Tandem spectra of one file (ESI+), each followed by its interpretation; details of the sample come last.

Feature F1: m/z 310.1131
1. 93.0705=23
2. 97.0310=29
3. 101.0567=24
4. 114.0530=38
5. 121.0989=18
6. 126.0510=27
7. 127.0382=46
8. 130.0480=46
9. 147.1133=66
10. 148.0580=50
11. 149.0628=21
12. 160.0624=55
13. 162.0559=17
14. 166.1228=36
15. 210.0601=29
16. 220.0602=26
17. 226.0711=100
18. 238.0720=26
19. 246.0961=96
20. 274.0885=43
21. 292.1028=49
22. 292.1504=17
Ion C11H20NO9+, likely [M+H]+ of C11H19NO9; structure open. Observed at 2617 s.
Fragment ions: m/z 93.0705 C7H9+ | m/z 127.0382 C6H7O3+ (loss of C5H13NO6) | m/z 210.0601 C6H12NO7+ (loss of C5H8O2) | m/z 220.0602 C11H10NO4+ (loss of H10O5) | m/z 226.0711 C10H12NO5+ (loss of CH8O4) | m/z 238.0720 C11H12NO5+ (loss of H8O4) | m/z 246.0961 C10H16NO6+ (loss of CH2O2 + H2O) | m/z 292.1028 C11H18NO8+ (loss of H2O)
Ranked candidates for C11H19NO9 [M+H]+: O=CC(NC(CCC(=O)O)C(=O)O)C(O)C(O)C(O)CO, p=0.14 | O=C(O)CCC(NCC(=O)C(O)C(O)C(O)CO)C(=O)O, p=0.09 | not listed, p=0.77

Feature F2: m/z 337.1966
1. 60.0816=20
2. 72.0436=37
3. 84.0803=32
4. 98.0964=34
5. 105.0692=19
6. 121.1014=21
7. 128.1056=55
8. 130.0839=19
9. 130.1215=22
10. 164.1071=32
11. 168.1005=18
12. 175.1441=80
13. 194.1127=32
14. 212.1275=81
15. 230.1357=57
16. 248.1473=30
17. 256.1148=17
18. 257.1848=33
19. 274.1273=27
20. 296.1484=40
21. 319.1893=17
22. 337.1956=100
Ion C14H29N2O7+, likely [M+H]+ of C14H28N2O7; structure open. Observed at 2824 s.
Fragment ions: m/z 60.0816 C3H10N+ | m/z 72.0436 C3H6NO+ | m/z 84.0803 C5H10N+ | m/z 98.0964 C6H12N+ | m/z 105.0692 C8H9+ | m/z 121.1014 C9H13+ | m/z 130.1215 C7H16NO+ | m/z 164.1071 C10H14NO+ (loss of C4H15NO6) | m/z 175.1441 C8H19N2O2+ (loss of C6H10O5) | m/z 212.1275 C11H18NO3+ (loss of C3H11NO4) | m/z 257.1848 C13H25N2O3+ (loss of CH4O4) | m/z 274.1273 C12H20NO6+ (loss of C2H9NO) | m/z 337.1956 C14H29N2O7+ (precursor)

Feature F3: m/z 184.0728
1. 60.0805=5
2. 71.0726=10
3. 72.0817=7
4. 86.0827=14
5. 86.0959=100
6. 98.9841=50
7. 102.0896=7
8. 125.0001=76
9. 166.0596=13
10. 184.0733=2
Ion formula C5H15NO4P+; adduct and structure open. Observed at 2944 s.
Fragment ions: m/z 60.0805 C3H10N+ (loss of C2H5O4P) | m/z 86.0959 C5H12N+ (loss of H3PO4) | m/z 98.9841 H4O4P+ (loss of C5H11N) | m/z 125.0001 C2H6O4P+ (loss of C3H9N) | m/z 184.0733 C5H15NO4P+ (precursor)
Ranked candidates for C5H14NO4P [M]+: Phosphocholine, C[N+](C)(C)CCOP(=O)([O-])O, p=0.48 | not listed, p=0.52

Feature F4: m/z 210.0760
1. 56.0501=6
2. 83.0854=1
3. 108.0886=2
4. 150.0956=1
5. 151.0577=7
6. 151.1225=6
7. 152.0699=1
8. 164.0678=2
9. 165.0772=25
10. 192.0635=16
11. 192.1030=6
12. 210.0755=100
Tentative composition C10H12NO4+. This spectrum alone may not be enough to confirm it. Observed at 2062 s.

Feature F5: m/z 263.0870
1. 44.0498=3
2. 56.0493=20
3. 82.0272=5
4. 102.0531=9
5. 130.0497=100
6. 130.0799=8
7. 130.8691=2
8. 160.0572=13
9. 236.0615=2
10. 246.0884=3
Tentative composition C9H15N2O7+. This spectrum alone may not be enough to confirm it. Observed at 3493 s.
Fragment ions: m/z 56.0493 C3H6N+ | m/z 130.0497 C5H8NO3+ (loss of C4H7NO4)
Ranked candidates for C9H14N2O7 [M+H]+: O=CN(CCN(CC(=O)O)CC(=O)O)CC(=O)O (in silico), p=0.14 | not listed, p=0.86

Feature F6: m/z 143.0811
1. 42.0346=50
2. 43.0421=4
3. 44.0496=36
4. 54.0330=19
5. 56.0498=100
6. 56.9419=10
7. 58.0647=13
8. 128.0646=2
Ion C6H11N2O2+, likely [M+H]+ of C6H10N2O2; structure open. Observed at 2335 s.
Fragment ions: m/z 42.0346 C2H4N+ (loss of C4H7NO2) | m/z 44.0496 C2H6N+ (loss of C4H5NO2) | m/z 54.0330 C3H4N+ (loss of C3H7NO2) | m/z 56.0498 C3H6N+ (loss of C3H5NO2) | m/z 58.0647 C3H8N+ (loss of C3H3NO2)

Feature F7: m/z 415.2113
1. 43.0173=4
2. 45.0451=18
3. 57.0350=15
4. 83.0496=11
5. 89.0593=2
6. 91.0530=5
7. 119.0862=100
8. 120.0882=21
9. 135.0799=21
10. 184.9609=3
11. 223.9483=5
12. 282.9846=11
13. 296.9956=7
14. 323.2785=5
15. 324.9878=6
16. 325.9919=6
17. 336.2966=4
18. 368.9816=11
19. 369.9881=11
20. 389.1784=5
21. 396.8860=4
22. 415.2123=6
Ion C24H31O6+, likely [M+H]+ of C24H30O6; structure open. Observed at 3216 s.
Fragment ions: m/z 83.0496 C5H7O+ | m/z 119.0862 C9H11+ | m/z 135.0799 C9H11O+ | m/z 415.2123 C24H31O6+ (precursor)
Ranked candidates for C24H30O6 [M+H]+: Austinoneol, C=C1C2(C)CC3=C(C)C4(C=CC(=O)OC4(C)C)CCC3(C)C1(C(=O)OC)C(=O)C2O, p=0.14 | not listed, p=0.86

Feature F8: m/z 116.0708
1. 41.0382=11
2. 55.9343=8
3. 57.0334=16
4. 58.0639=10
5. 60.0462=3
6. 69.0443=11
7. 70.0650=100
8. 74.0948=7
[M+H]+ of C5H9NO2; best candidate, uncertain: Proline, O=C(O)C1CCCN1. Class: Carboxylic acids and derivatives. Observed at 2824 s.
Fragment ions: m/z 41.0382 C3H5+ (loss of C2H5NO2) | m/z 57.0334 C3H5O+ (loss of C2H5NO) | m/z 70.0650 C4H8N+ (loss of CH2O2)
Ranked candidates for C5H9NO2 [M+H]+: Proline, O=C(O)C1CCCN1, p=0.53 | not listed, p=0.47

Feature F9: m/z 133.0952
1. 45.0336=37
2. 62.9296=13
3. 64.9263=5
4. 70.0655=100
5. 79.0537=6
Low-mass fragments fit 45.0336 C2H5O+. Observed at 2836 s.

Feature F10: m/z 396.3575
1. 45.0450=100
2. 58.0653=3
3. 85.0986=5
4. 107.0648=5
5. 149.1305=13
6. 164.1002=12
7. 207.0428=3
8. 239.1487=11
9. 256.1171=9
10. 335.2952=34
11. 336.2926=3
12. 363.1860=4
Tentative formulas, best first: C23H46N3O2+ (score 0.33, explains 47%). Observed at 1636 s.

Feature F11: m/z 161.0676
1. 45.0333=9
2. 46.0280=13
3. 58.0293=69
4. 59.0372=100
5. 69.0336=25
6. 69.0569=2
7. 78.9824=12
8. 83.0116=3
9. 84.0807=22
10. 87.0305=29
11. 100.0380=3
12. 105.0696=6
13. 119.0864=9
Low-mass fragments fit 84.0807 C5H10N+, 69.0336 C4H5O+, 58.0293 C2H4NO+, 45.0333 C2H5O+. Tentative formulas, best first: C4H9N4O3+ (score 0.09, explains 75%). Observed at 1749 s.

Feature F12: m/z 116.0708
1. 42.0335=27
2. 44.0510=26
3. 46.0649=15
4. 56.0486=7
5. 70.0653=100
Ion C5H10NO2+, likely [M+H]+ of C5H9NO2; structure open. Class: Carboxylic acids and derivatives. Observed at 3451 s.
Fragment ions: m/z 42.0335 C2H4N+ (loss of C3H6O2) | m/z 46.0649 C2H8N+ (loss of C3H2O2) | m/z 56.0486 C3H6N+ (loss of C2H4O2) | m/z 70.0653 C4H8N+ (loss of CH2O2)
Ranked candidates for C5H9NO2 [M+H]+: Proline, O=C(O)C1CCCN1, p=0.30 | not listed, p=0.70

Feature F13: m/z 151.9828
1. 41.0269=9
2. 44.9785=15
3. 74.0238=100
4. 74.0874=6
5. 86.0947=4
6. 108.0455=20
Tentative formulas, best first: C3H6NO2S2+ (score 0.68, explains 65%). Assuming C3H6NO2S2+: fragments: 74.0238 C2H4NO2+, 44.9785 CHS+. Observed at 3463 s.

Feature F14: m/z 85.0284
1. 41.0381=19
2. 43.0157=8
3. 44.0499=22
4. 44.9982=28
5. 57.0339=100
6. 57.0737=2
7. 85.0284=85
Ion formula C4H5O2+; adduct and structure open. This scan alone may not settle the call. Observed at 1267 s.
Fragment ions: m/z 41.0381 C3H5+ (loss of CO2) | m/z 57.0339 C3H5O+ (loss of CO) | m/z 85.0284 C4H5O2+ (precursor)

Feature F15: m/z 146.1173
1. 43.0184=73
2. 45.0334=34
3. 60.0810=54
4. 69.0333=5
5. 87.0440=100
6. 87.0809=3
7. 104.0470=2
Ion C7H16NO2+, likely [M]+ of C7H16NO2; structure open. Observed at 1065 s.
Fragment ions: m/z 43.0184 C2H3O+ (loss of C5H13NO) | m/z 45.0334 C2H5O+ (loss of C5H11NO) | m/z 60.0810 C3H10N+ (loss of C4H6O2) | m/z 69.0333 C4H5O+ (loss of C3H11NO) | m/z 87.0440 C4H7O2+ (loss of C3H9N)
Ranked candidates for C7H16NO2 [M]+: Deoxycarnitine, C[N+](C)(C)CCCC(=O)O, p=0.50 | Acetylcholine, CC(=O)OCC[N+](C)(C)C, p=0.10 | not listed, p=0.40

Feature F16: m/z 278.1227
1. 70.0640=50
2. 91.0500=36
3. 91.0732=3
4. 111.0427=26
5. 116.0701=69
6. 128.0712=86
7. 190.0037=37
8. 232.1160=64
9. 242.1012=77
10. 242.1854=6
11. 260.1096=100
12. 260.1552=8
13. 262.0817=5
Tentative composition C11H20NO7+. Another ion of the same compound would help confirm this. Observed at 1848 s.
Fragment ions: m/z 70.0640 C4H8N+ | m/z 116.0701 C5H10NO2+ (loss of C6H10O5) | m/z 128.0712 C6H10NO2+ (loss of C5H10O5) | m/z 242.1012 C11H16NO5+ (loss of 2 H2O)

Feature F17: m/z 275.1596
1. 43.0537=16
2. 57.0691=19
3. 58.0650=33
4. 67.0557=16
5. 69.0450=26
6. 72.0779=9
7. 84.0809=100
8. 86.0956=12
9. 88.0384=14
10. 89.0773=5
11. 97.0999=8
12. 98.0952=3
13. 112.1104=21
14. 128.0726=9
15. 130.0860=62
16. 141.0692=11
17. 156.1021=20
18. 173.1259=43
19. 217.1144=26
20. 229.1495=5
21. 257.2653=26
Tentative composition C12H23N2O5+. Class: Carboxylic acids and derivatives. Observed at 2730 s.
Fragment ions: m/z 43.0537 C3H7+ | m/z 57.0691 C4H9+ | m/z 58.0650 C3H8N+ | m/z 69.0450 C3H5N2+ | m/z 84.0809 C5H10N+ (loss of C7H13NO5) | m/z 86.0956 C5H12N+ (loss of C7H11NO5) | m/z 88.0384 C3H6NO2+ (loss of C9H17NO3) | m/z 130.0860 C6H12NO2+ (loss of C6H11NO3) | m/z 141.0692 C11H9+ (loss of CH14N2O5) | m/z 156.1021 C8H14NO2+ (loss of C4H9NO3)

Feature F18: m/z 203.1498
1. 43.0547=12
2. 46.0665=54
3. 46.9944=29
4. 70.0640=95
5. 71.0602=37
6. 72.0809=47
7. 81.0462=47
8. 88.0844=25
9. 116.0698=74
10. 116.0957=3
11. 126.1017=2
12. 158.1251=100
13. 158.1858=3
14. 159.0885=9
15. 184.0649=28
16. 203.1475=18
Ion formula C8H19N4O2+; adduct and structure open. This scan alone may not settle the call. Observed at 2374 s.

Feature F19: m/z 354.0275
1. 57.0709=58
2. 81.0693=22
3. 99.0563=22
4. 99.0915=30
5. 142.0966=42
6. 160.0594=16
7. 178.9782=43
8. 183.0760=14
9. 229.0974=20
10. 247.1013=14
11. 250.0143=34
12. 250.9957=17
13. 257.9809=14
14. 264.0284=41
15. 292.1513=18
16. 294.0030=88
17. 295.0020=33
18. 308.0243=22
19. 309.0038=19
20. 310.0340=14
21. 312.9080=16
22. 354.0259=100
Low-mass fragments fit 142.0966 C6H12N3O+, 99.0915 C5H11N2+, 81.0693 C6H9+. Observed at 2754 s.

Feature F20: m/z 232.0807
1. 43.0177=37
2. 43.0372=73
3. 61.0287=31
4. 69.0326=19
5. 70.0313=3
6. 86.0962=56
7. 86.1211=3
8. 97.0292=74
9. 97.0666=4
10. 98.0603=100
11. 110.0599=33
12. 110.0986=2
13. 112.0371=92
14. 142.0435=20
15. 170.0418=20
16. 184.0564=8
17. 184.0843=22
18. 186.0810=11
Tentative composition C9H14NO6+. Observed at 2436 s.
Fragment ions: m/z 43.0177 C2H3O+ (loss of C7H11NO5) | m/z 61.0287 C2H5O2+ (loss of C7H9NO4) | m/z 69.0326 C4H5O+ (loss of C5H9NO5) | m/z 86.0962 C5H12N+ (loss of C4H2O6) | m/z 97.0292 C5H5O2+ (loss of C4H9NO4) | m/z 98.0603 C5H8NO+ (loss of C4H6O5) | m/z 110.0599 C6H8NO+ (loss of C3H6O5)

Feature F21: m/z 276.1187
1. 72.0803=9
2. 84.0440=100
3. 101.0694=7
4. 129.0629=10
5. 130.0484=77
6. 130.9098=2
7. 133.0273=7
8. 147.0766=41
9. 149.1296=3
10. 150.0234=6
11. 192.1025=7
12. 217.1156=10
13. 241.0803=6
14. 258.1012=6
Tentative composition C10H18N3O6+. This spectrum alone may not be enough to confirm it. Observed at 3143 s.
Fragment ions: m/z 72.0803 C4H10N+ | m/z 84.0440 C4H6NO+ (loss of C6H12N2O5) | m/z 147.0766 C5H11N2O3+ (loss of C5H7NO3) | m/z 241.0803 C10H13N2O5+ (loss of H2O + NH3)

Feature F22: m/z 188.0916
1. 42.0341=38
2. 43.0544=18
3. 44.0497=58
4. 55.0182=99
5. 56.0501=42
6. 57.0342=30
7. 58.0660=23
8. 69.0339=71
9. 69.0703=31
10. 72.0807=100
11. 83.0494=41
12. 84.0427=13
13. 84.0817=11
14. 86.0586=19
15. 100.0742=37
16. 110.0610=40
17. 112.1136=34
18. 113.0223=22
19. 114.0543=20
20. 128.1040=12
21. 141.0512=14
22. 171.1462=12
Ion C8H14NO4+, likely [M+H]+ of C8H13NO4; structure open. Observed at 2183 s.
Fragment ions: m/z 42.0341 C2H4N+ (loss of C6H10O4) | m/z 43.0544 C3H7+ (loss of C5H7NO4) | m/z 44.0497 C2H6N+ (loss of C6H8O4) | m/z 55.0182 C3H3O+ (loss of C5H11NO3) | m/z 56.0501 C3H6N+ (loss of C5H8O4) | m/z 57.0342 C3H5O+ (loss of C5H9NO3) | m/z 58.0660 C3H8N+ (loss of C5H6O4) | m/z 69.0339 C4H5O+ (loss of C4H9NO3) | m/z 69.0703 C5H9+ (loss of C3H5NO4) | m/z 72.0807 C4H10N+ (loss of C4H4O4) | m/z 83.0494 C5H7O+ (loss of C3H7NO3) | m/z 113.0223 C5H5O3+ (loss of C3H9NO) | m/z 114.0543 C5H8NO2+ (loss of C3H6O2)

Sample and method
Species: Homo sapiens
Instrument: 6545 Q-TOF LC/MS
Dose: 8 uL injection
Study: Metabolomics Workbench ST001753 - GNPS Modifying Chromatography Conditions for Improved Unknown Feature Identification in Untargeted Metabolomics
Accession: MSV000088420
